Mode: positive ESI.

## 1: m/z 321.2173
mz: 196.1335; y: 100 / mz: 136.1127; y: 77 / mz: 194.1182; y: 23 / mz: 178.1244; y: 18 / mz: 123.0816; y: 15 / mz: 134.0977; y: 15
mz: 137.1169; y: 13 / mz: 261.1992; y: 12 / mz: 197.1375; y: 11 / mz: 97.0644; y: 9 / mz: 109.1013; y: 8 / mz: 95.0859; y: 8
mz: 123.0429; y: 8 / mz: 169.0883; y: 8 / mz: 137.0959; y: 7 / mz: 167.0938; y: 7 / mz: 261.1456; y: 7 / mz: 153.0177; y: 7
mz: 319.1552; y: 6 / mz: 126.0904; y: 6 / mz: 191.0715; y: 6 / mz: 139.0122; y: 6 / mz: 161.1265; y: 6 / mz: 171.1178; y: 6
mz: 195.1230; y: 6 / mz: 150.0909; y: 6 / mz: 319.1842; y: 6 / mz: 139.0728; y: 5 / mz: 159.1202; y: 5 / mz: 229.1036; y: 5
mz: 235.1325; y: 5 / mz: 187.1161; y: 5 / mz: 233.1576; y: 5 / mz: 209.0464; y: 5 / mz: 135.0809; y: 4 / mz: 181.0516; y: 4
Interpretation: Tentative composition C18H29N2O3+. It comes off at 307 s.
Annotated peaks: 95.0859 = C7H11+ | 97.0644 = C6H9O+ | 109.1013 = C8H13+ | 126.0904 = C7H12NO+ | 135.0809 = C9H11O+ | 136.1127 = C9H14N+ | 137.0959 = C9H13O+ | 150.0909 = C9H12NO+ | 171.1178 = C13H15+ | 191.0715 = C11H11O3+ | 194.1182 = C11H16NO2+ | 196.1335 = C11H18NO2+ | 235.1325 = C14H19O3+

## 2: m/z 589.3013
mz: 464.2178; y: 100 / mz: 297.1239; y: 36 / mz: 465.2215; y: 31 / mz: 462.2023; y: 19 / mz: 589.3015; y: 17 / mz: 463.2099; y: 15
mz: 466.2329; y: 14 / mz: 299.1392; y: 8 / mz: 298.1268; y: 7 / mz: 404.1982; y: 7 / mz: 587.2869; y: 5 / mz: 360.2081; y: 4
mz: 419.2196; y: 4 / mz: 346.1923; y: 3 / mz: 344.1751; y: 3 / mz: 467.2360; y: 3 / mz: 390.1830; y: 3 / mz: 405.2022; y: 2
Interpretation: Ion C33H41N4O6+, likely [M+H]+ of C33H40N4O6; structure open. Likely class: Tetrapyrroles and derivatives. It comes off at 315 s.
Annotated peaks: 297.1239 = C17H17N2O3+ | 299.1392 = C17H19N2O3+ | 360.2081 = C23H26N3O+ | 404.1982 = C24H26N3O3+ | 462.2023 = C26H28N3O5+ | 463.2099 = C28H31O6+ | 464.2178 = C26H30N3O5+ | 466.2329 = C26H32N3O5+ | 589.3015 = C33H41N4O6+ (precursor)
Possible structures for C33H40N4O6 [M+H]+ (probability): CCC1=C(C)C(C=c2[nH]c(=Cc3[nH]c(CC4NC(=O)C(C)=C4CC)c(C)c3CCC(=O)O)c(CCC(=O)O)c2C)=NC1=O: 47% | not listed: 53%

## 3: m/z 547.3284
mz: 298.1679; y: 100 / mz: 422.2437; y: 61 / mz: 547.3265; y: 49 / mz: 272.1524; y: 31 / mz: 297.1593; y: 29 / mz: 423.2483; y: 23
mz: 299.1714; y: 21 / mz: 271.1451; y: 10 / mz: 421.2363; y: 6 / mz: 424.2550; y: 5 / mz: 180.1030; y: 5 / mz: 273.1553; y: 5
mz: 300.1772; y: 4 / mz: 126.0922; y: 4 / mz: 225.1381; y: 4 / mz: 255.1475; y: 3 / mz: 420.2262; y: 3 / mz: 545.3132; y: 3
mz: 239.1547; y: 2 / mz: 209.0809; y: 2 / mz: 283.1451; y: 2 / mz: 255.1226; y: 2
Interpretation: Tentative composition C32H43N4O4+. This scan alone may not settle the call. It comes off at 295 s.
Annotated peaks: 180.1030 = C10H14NO2+ | 271.1451 = C16H19N2O2+ | 272.1524 = C16H20N2O2+• | 297.1593 = C18H21N2O2+ | 298.1679 = C18H22N2O2+• | 421.2363 = C27H33O4+ | 422.2437 = C25H32N3O3+ | 547.3265 = C32H43N4O4+ (precursor)

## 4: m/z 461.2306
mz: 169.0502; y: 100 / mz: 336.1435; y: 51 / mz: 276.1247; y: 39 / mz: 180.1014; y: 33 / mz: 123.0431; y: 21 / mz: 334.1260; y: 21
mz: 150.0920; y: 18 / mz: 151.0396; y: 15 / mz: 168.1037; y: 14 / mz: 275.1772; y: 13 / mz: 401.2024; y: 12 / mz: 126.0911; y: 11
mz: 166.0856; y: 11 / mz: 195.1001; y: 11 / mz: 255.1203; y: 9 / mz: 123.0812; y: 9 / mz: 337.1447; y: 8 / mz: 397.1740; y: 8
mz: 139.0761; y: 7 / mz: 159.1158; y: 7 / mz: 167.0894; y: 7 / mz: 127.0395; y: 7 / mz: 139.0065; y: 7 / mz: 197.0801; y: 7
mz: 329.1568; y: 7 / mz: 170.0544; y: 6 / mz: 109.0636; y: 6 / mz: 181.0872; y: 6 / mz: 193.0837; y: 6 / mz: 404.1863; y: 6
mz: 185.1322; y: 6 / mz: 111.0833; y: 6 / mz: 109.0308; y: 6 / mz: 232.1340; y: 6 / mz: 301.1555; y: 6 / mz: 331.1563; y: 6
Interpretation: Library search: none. No confident formula. Small ions: 150.0920 C9H12NO+, 127.0395 C6H7O3+. It comes off at 302 s.

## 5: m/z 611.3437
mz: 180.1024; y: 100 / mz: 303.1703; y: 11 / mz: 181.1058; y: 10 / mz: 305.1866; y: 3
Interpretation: Tentative composition C33H47N4O7+. Likely class: Tetrapyrroles and derivatives. It comes off at 306 s.
Annotated peaks: 180.1024 = C10H14NO2+ | 303.1703 = C17H23N2O3+

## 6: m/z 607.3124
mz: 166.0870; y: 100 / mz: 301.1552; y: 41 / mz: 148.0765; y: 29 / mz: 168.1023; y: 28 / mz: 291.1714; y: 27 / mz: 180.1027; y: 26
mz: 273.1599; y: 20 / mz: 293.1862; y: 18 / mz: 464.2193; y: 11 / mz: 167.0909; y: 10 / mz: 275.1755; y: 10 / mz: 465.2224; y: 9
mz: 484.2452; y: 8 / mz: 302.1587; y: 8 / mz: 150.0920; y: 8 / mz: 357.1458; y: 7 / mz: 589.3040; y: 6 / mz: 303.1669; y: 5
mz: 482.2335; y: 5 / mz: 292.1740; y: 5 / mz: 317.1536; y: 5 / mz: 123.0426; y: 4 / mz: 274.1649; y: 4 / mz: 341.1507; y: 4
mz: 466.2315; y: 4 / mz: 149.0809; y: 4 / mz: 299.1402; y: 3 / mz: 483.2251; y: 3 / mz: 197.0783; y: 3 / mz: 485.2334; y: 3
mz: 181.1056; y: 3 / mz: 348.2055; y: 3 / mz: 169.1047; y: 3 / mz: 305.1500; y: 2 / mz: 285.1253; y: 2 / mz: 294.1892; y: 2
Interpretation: Tentative composition C33H43N4O7+. Likely class: Tetrapyrroles and derivatives. It comes off at 313 s.
Annotated peaks: 148.0765 = C9H10NO+ | 150.0920 = C9H12NO+ | 166.0870 = C9H12NO2+ | 168.1023 = C9H14NO2+ | 180.1027 = C10H14NO2+ | 273.1599 = C16H21N2O2+ | 275.1755 = C16H23N2O2+ | 291.1714 = C16H23N2O3+ | 293.1862 = C16H25N2O3+ | 301.1552 = C17H21N2O3+ | 303.1669 = C12H23N4O5+ | 317.1536 = C22H21O2+ | 482.2335 = C31H32NO4+ | 589.3040 = C33H41N4O6+

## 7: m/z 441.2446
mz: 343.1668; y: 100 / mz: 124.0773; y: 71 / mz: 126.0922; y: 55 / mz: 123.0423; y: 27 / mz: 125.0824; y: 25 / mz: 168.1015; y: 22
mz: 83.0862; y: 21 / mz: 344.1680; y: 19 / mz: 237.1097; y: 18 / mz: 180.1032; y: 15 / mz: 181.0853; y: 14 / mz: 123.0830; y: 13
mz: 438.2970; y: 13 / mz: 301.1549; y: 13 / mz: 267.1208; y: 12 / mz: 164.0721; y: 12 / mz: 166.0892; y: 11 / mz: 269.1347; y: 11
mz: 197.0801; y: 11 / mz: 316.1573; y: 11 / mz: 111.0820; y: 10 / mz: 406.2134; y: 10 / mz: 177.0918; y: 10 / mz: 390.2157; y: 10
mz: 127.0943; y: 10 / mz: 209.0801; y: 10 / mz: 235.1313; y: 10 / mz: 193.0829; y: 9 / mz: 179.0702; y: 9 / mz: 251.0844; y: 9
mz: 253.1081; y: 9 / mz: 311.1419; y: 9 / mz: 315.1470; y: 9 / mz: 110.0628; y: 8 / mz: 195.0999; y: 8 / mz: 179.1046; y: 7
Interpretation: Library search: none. No confident formula. Small ions: 126.0922 C7H12NO+, 83.0862 C6H11+. It comes off at 315 s.

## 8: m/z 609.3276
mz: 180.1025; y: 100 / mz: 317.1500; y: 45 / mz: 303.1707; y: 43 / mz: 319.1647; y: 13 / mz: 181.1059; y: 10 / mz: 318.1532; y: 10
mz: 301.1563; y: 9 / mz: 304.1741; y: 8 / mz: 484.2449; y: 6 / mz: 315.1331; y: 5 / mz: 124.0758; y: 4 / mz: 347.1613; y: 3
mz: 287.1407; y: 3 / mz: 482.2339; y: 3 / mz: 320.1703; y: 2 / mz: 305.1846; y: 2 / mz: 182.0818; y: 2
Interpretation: Ion C33H45N4O7+, likely [M+H]+ of C33H44N4O7; structure open. Likely class: Tetrapyrroles and derivatives. It comes off at 294 s.
Annotated peaks: 124.0758 = C7H10NO+ | 180.1025 = C10H14NO2+ | 303.1707 = C17H23N2O3+ | 315.1331 = C17H19N2O4+ | 317.1500 = C17H21N2O4+ | 319.1647 = C17H23N2O4+
Possible structures for C33H44N4O7 [M+H]+ (probability): CCC1=C(C)C(Cc2[nH]c(Cc3[nH]c(CC4NC(=O)C(C)=C4CCO)c(C)c3CCC(=O)O)c(CCC(=O)O)c2C)NC1=O: 30% | CC=C1C(=O)NC(Cc2[nH]c(Cc3[nH]c(=CC4NC(=O)C(C)C4CC)c(=CO)c3CCC(=O)O)c(CCC(=O)O)c2C)C1C: 4% | CCC1C(=O)NC(Cc2[nH]c(Cc3[nH]c(C=C4NC(=O)C(C)C4CC)c(C)c3CCC(=O)O)c(CCC(=O)O)c2C)C1=CO: 4% | not listed: 62%

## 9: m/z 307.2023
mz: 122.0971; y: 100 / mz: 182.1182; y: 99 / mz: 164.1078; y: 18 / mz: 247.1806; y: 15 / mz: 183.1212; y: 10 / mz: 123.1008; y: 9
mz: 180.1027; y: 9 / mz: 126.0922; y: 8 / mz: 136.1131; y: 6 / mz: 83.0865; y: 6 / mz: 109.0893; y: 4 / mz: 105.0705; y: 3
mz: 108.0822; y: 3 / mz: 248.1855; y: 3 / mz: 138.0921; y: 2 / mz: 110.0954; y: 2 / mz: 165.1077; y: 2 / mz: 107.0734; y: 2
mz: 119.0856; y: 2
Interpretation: Tentative composition C17H27N2O3+. It comes off at 293 s.
Annotated peaks: 83.0865 = C6H11+ | 122.0971 = C8H12N+ | 126.0922 = C7H12NO+ | 136.1131 = C9H14N+ | 164.1078 = C10H14NO+ | 180.1027 = C10H14NO2+ | 182.1182 = C10H16NO2+ | 247.1806 = C15H23N2O+

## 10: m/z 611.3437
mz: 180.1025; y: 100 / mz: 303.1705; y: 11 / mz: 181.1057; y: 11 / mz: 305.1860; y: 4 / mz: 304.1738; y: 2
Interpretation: Tentative composition C33H47N4O7+. Likely class: Tetrapyrroles and derivatives. It comes off at 305 s.
Annotated peaks: 180.1025 = C10H14NO2+ | 303.1705 = C17H23N2O3+ | 305.1860 = C17H25N2O3+

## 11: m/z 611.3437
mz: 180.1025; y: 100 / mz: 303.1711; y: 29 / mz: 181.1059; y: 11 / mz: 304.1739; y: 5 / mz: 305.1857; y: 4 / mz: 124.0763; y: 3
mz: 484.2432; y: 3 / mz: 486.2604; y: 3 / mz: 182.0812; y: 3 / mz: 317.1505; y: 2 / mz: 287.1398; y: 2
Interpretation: Tentative composition C33H47N4O7+. Likely class: Tetrapyrroles and derivatives. It comes off at 300 s.
Annotated peaks: 180.1025 = C10H14NO2+ | 303.1711 = C17H23N2O3+

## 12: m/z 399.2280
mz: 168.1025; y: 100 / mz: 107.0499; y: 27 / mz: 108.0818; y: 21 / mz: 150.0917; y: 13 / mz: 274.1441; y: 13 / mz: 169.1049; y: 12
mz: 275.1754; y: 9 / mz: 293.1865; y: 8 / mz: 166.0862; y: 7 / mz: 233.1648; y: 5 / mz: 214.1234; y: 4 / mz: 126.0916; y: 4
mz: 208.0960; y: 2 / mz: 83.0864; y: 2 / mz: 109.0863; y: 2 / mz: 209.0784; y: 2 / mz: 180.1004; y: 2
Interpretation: Ion C23H31N2O4+, likely [M+H]+ of C23H30N2O4; structure open. It comes off at 303 s.
Annotated peaks: 107.0499 = C7H7O+ | 108.0818 = C7H10N+ | 150.0917 = C9H12NO+ | 166.0862 = C9H12NO2+ | 168.1025 = C9H14NO2+ | 233.1648 = C14H21N2O+ | 274.1441 = C16H20NO3+ | 275.1754 = C16H23N2O2+ | 293.1865 = C16H25N2O3+

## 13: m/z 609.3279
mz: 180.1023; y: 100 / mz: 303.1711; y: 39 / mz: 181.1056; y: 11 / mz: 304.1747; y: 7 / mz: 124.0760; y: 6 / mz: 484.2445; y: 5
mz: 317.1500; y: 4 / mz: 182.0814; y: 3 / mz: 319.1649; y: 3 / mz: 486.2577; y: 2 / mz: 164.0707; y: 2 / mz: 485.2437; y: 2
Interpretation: Ion C33H45N4O7+, likely [M+H]+ of C33H44N4O7; structure open. Likely class: Tetrapyrroles and derivatives. It comes off at 298 s.
Annotated peaks: 124.0760 = C7H10NO+ | 180.1023 = C10H14NO2+ | 303.1711 = C17H23N2O3+
Possible structures for C33H44N4O7 [M+H]+ (probability): CCC1=C(C)C(Cc2[nH]c(Cc3[nH]c(CC4NC(=O)C(C)=C4CCO)c(C)c3CCC(=O)O)c(CCC(=O)O)c2C)NC1=O: 30% | CC=C1C(=O)NC(Cc2[nH]c(Cc3[nH]c(=CC4NC(=O)C(C)C4CC)c(=CO)c3CCC(=O)O)c(CCC(=O)O)c2C)C1C: 4% | CCC1C(=O)NC(Cc2[nH]c(Cc3[nH]c(C=C4NC(=O)C(C)C4CC)c(C)c3CCC(=O)O)c(CCC(=O)O)c2C)C1=CO: 4% | not listed: 62%

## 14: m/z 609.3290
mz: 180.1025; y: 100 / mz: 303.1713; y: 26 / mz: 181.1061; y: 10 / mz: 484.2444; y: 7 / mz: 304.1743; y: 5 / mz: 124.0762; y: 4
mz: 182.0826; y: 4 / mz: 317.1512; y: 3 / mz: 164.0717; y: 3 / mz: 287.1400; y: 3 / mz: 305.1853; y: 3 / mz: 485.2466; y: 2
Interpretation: Ion C33H45N4O7+, likely [M+H]+ of C33H44N4O7; structure open. Likely class: Tetrapyrroles and derivatives. It comes off at 301 s.
Annotated peaks: 180.1025 = C10H14NO2+ | 303.1713 = C17H23N2O3+
Possible structures for C33H44N4O7 [M+H]+ (probability): CCC1=C(C)C(Cc2[nH]c(Cc3[nH]c(CC4NC(=O)C(C)=C4CCO)c(C)c3CCC(=O)O)c(CCC(=O)O)c2C)NC1=O: 30% | CC=C1C(=O)NC(Cc2[nH]c(Cc3[nH]c(=CC4NC(=O)C(C)C4CC)c(=CO)c3CCC(=O)O)c(CCC(=O)O)c2C)C1C: 4% | CCC1C(=O)NC(Cc2[nH]c(Cc3[nH]c(C=C4NC(=O)C(C)C4CC)c(C)c3CCC(=O)O)c(CCC(=O)O)c2C)C1=CO: 4% | not listed: 62%

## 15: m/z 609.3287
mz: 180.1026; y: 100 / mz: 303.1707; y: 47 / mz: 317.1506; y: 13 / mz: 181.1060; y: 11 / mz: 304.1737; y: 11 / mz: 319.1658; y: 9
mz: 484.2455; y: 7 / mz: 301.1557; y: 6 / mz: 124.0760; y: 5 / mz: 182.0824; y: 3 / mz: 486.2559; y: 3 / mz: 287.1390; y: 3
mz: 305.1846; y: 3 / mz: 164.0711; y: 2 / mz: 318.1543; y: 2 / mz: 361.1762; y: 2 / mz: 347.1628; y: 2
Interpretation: Ion C33H45N4O7+, likely [M+H]+ of C33H44N4O7; structure open. Likely class: Tetrapyrroles and derivatives. It comes off at 295 s.
Annotated peaks: 124.0760 = C7H10NO+ | 180.1026 = C10H14NO2+ | 301.1557 = C17H21N2O3+ | 303.1707 = C17H23N2O3+ | 317.1506 = C17H21N2O4+ | 319.1658 = C17H23N2O4+
Possible structures for C33H44N4O7 [M+H]+ (probability): CCC1=C(C)C(Cc2[nH]c(Cc3[nH]c(CC4NC(=O)C(C)=C4CCO)c(C)c3CCC(=O)O)c(CCC(=O)O)c2C)NC1=O: 30% | CC=C1C(=O)NC(Cc2[nH]c(Cc3[nH]c(=CC4NC(=O)C(C)C4CC)c(=CO)c3CCC(=O)O)c(CCC(=O)O)c2C)C1C: 4% | CCC1C(=O)NC(Cc2[nH]c(Cc3[nH]c(C=C4NC(=O)C(C)C4CC)c(C)c3CCC(=O)O)c(CCC(=O)O)c2C)C1=CO: 4% | not listed: 62%

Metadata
Species named by the depositors: Homo sapiens
Acquired on: maXis
Method: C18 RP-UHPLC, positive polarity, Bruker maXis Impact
Extract: ethanol
Data set: CIAO C18-LC-MS/MS Positive Polarity
